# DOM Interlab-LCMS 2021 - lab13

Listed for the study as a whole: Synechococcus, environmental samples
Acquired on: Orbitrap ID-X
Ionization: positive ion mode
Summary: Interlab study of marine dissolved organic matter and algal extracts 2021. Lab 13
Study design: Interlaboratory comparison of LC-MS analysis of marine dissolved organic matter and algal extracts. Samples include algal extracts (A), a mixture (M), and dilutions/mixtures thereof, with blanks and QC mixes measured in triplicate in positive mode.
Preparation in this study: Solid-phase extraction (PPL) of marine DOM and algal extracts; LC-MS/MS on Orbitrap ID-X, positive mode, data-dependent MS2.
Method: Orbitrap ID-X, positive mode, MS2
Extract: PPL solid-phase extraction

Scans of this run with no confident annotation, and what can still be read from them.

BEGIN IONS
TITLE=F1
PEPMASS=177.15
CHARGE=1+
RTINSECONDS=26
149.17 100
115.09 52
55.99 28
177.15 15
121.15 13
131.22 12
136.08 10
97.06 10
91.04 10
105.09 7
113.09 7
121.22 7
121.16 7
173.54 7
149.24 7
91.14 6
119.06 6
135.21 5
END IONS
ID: Ion formula probably C9H21O3+. This spectrum alone may not be enough to confirm it.

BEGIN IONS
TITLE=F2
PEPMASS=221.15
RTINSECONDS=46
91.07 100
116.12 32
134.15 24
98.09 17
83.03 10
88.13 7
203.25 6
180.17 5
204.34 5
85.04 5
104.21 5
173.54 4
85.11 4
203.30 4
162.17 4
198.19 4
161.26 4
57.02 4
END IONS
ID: Ion formula probably C14H21O2+. This spectrum alone may not be enough to confirm it.

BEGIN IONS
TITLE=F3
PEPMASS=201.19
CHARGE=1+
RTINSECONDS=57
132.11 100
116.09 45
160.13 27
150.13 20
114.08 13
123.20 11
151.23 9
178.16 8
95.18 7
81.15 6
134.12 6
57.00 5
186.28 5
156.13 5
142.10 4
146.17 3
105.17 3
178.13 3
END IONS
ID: Ion formula probably C11H25N2O+. This spectrum alone may not be enough to confirm it.

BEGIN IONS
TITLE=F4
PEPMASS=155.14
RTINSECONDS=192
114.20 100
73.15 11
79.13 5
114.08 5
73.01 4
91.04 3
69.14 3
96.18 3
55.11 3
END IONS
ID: Ion formula probably C10H19O+. This spectrum alone may not be enough to confirm it.
